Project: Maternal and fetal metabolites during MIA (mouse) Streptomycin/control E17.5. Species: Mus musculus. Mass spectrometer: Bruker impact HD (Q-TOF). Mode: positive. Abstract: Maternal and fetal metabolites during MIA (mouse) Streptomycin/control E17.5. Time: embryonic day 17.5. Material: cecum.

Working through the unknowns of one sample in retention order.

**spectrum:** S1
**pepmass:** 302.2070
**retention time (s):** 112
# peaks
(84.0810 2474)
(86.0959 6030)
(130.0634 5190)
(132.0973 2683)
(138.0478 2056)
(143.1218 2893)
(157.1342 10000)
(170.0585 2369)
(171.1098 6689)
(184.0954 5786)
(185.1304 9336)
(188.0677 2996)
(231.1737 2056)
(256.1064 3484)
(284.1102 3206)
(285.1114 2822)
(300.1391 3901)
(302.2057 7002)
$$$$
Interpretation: Small ions: 157.1342 C8H17N2O+, 86.0959 C5H12N+, 84.0810 C5H10N+. No formula scored well. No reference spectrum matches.

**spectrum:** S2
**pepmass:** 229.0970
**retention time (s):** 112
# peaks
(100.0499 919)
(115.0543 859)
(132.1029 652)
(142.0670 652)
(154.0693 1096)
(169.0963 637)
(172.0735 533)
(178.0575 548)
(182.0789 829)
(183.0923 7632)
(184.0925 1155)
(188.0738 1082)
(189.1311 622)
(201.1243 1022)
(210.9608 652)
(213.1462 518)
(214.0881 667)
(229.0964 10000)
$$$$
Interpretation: C13H13N2O2+; most likely C13H12N2O2 as [M+H]+. No structure assigned. Estimated probability 0.74.
Assigned peaks: 229.0964 C13H13N2O2+ precursor | 183.0923 C12H11N2+ (CH2O2 lost) | 115.0543 C9H7+

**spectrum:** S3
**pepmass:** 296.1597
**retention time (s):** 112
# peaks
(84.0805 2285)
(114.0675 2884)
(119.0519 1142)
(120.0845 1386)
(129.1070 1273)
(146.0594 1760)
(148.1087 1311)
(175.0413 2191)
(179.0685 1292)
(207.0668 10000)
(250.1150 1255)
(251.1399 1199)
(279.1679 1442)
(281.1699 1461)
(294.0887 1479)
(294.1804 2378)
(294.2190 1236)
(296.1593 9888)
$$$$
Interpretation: Ion formula probably C14H22N3O4+. The call may need more than this one scan.

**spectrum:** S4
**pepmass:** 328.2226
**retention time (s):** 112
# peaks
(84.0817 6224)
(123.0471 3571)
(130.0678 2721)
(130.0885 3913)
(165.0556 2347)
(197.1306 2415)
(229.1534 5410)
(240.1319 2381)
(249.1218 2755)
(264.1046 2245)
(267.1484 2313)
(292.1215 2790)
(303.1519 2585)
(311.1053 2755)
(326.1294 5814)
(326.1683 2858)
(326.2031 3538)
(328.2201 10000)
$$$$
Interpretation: Ion formula probably C16H30N3O4+. The call may need more than this one scan.

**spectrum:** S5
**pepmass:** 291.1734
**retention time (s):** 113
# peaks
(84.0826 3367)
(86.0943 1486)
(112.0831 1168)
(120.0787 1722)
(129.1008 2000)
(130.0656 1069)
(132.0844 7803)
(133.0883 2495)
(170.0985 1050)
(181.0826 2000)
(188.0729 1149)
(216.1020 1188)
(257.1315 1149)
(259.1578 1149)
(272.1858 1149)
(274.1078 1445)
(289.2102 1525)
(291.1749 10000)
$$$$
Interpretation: No formula scored well. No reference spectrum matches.

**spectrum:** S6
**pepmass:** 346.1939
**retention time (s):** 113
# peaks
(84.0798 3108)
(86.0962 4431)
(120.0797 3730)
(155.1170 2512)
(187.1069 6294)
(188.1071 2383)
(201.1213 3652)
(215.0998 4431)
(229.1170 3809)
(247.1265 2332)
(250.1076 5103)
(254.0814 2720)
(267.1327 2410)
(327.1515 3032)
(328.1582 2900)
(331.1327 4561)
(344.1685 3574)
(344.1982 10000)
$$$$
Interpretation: Small ions: 86.0962 C5H12N+. No formula scored well. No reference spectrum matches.

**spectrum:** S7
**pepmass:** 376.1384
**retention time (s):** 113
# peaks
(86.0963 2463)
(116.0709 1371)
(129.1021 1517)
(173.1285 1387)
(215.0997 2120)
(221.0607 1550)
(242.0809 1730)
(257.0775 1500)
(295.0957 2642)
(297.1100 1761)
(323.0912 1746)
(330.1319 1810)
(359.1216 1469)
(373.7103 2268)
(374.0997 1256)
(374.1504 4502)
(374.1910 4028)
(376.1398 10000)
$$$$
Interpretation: Small ions: 173.1285 C8H17N2O2+, 129.1021 C6H13N2O+, 116.0709 C5H10NO2+, 86.0963 C5H12N+. No formula scored well. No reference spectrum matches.

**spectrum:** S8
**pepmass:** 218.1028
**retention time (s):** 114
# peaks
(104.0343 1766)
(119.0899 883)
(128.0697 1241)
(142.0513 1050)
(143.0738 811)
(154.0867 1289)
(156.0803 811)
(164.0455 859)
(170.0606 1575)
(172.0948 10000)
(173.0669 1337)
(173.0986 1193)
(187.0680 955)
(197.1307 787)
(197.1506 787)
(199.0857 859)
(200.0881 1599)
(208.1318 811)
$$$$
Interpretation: Precursor loses CH2O2 + H2O to 154.0867. Small ions: 156.0803 C11H10N+, 154.0867 C8H12NO2+, 104.0343 C3H6NO3+. No formula scored well. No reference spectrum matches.

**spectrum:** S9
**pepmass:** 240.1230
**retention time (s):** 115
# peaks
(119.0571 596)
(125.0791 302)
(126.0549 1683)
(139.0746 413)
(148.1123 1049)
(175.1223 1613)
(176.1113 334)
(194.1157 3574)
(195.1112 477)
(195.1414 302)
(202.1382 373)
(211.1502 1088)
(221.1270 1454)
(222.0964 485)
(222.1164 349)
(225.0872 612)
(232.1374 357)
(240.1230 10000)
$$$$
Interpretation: Ion formula probably C12H18NO4+.

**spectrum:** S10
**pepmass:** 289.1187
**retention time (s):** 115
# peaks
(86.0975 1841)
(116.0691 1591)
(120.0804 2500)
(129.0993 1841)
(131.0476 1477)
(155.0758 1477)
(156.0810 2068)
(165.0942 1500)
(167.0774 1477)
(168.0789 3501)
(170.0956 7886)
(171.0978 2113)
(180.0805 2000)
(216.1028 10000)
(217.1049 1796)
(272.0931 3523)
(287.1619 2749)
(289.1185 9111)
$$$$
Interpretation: Ion formula probably C15H17N2O4+.

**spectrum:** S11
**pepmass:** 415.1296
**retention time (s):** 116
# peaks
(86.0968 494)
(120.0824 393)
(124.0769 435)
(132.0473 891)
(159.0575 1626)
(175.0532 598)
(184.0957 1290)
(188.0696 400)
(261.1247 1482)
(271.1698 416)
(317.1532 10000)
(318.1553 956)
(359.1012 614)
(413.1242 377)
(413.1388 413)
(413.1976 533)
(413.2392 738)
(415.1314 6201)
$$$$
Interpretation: [M+H]+ of C14H27N2O8PS, probably CCC(=O)SCCNC(=O)CCNC(=O)C(O)C(C)(C)COP(=O)(O)O. Likely class: Carboxylic acids and derivatives. Estimated probability 0.71.
Assigned peaks: 415.1314 C14H28N2O8PS+ precursor | 317.1532 C14H25N2O4S+ (piece *CC(C)(C)C(O)C(=O)NCCC(=O)NCCSC(=O)CC) | 261.1247 C12H22O4P+ | 175.0532 C6H11N2O2S+ | 132.0473 C5H10NOS+ (piece *NCCSC(=O)CC) | 86.0968 C5H12N+
Candidates for C14H27N2O8PS [M+H]+, with the chance of each: 0.71 CCC(=O)SCCNC(=O)CCNC(=O)C(O)C(C)(C)COP(=O)(O)O | 0.29 other

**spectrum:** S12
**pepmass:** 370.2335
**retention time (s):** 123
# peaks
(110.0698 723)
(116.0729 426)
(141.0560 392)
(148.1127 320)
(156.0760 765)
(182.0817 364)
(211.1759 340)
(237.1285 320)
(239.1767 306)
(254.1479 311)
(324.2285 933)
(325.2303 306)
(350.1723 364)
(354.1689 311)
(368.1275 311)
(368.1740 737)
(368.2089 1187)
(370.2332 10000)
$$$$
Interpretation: Precursor loses CH2O2 to 324.2285. Small ions: 148.1127 C10H14N+. No formula scored well. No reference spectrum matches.

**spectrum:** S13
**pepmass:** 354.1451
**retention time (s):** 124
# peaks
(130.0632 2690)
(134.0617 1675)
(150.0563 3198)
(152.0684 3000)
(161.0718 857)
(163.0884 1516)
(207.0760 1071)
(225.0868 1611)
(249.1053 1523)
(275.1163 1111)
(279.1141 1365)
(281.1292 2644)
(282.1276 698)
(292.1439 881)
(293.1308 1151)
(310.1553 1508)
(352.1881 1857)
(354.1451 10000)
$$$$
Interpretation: C19H20N3O4+; most likely C19H19N3O4 as [M+H]+. No structure assigned.

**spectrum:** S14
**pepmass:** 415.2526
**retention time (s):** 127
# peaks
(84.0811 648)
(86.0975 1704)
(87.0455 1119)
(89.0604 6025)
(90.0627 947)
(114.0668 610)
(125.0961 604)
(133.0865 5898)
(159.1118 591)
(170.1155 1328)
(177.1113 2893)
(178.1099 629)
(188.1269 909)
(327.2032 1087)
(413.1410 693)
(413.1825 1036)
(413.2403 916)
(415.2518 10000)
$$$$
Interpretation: Small ions: 133.0865 C6H13O3+, 125.0961 C8H13O+, 84.0811 C5H10N+. No formula scored well. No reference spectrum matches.

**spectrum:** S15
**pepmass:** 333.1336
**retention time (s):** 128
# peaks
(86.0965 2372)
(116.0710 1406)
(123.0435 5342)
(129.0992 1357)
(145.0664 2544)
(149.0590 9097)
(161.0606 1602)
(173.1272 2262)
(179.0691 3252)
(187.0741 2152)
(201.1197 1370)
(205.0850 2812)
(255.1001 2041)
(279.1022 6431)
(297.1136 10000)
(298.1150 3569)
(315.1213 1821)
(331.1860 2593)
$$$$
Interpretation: Precursor loses 2 H2O to 297.1136, 3 H2O to 279.1022. Small ions: 116.0710 C5H10NO2+, 86.0965 C5H12N+. No formula scored well. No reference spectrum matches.

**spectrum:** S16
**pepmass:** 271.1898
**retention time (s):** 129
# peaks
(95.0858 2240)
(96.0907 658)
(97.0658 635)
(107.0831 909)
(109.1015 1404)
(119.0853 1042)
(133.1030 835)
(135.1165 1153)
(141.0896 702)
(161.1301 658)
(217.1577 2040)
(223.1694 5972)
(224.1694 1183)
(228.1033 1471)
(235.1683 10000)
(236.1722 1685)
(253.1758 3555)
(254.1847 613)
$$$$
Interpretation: Ion formula probably C15H27O4+. This scan alone may not settle the call.

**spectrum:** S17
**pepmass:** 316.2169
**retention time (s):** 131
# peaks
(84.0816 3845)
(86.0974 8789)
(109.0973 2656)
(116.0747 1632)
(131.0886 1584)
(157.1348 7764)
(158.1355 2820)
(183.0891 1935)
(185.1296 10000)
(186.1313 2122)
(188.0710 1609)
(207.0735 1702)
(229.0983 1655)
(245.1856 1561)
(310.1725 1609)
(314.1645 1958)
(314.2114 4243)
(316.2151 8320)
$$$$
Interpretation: No formula scored well. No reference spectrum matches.

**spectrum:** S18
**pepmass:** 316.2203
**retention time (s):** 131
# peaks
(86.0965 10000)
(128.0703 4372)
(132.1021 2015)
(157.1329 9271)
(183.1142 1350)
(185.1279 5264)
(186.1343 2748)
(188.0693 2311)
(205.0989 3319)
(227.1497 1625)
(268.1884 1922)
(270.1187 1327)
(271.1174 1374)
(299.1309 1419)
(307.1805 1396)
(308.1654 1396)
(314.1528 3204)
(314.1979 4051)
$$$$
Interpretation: Small ions: 132.1021 C6H14NO2+, 86.0965 C5H12N+. No formula scored well. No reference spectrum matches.

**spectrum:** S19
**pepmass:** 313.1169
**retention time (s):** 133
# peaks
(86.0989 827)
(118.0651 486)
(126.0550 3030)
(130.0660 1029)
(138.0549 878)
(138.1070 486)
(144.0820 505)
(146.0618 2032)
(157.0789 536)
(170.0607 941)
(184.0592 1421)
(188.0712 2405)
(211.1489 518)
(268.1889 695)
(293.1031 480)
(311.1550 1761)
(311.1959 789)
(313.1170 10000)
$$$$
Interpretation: Small ions: 138.0549 C7H8NO2+, 126.0550 C6H8NO2+, 118.0651 C8H8N+. No formula scored well. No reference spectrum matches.

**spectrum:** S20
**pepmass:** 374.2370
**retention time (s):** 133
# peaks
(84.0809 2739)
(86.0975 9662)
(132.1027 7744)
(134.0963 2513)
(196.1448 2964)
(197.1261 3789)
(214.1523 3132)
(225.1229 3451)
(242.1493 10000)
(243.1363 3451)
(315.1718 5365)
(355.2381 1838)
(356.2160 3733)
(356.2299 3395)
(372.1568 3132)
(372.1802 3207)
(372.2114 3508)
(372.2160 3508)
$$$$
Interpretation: Small ions: 134.0963 C9H12N+, 84.0809 C5H10N+. No formula scored well. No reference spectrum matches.

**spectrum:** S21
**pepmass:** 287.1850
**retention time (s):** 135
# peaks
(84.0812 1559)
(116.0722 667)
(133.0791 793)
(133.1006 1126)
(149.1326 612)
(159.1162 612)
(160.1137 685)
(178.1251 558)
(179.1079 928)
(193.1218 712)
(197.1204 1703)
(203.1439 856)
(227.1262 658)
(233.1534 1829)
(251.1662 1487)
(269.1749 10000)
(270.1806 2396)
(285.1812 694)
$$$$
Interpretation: Precursor loses H2O to 269.1749, 3 H2O to 233.1534. Small ions: 149.1326 C11H17+, 84.0812 C5H10N+. No formula scored well. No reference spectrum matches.

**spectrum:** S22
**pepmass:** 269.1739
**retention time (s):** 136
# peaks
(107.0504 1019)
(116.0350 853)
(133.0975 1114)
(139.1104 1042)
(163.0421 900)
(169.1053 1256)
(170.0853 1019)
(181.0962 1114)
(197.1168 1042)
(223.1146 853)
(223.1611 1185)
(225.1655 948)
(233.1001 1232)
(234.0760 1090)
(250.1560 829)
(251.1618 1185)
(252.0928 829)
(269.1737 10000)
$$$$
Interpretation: Ion formula probably C15H25O4+. This scan alone may not settle the call.

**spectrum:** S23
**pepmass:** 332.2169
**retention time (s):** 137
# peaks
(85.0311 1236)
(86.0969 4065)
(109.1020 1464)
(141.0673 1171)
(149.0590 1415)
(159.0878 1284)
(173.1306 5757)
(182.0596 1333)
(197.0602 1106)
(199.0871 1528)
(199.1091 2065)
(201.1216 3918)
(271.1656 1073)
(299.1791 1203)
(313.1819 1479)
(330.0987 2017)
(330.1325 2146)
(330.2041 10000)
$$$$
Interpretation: Small ions: 86.0969 C5H12N+. No formula scored well. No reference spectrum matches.

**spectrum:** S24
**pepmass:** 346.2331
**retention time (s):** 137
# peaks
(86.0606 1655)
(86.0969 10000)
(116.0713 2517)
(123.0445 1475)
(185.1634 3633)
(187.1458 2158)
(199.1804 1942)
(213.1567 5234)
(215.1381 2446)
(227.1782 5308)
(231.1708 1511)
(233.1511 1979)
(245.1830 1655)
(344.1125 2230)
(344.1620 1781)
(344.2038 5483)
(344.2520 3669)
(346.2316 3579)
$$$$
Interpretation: Composition C16H32N3O5+; not identified further. This scan alone may not settle the call.

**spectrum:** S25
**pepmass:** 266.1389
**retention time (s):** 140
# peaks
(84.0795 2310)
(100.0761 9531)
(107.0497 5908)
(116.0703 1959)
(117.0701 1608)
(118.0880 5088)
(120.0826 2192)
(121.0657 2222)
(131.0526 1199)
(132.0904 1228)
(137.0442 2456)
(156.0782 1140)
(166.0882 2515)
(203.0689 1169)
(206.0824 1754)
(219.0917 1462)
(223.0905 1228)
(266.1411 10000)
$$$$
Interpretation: Small ions: 117.0701 C9H9+, 116.0703 C5H10NO2+, 107.0497 C7H7O+, 100.0761 C5H10NO+. No formula scored well. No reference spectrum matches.
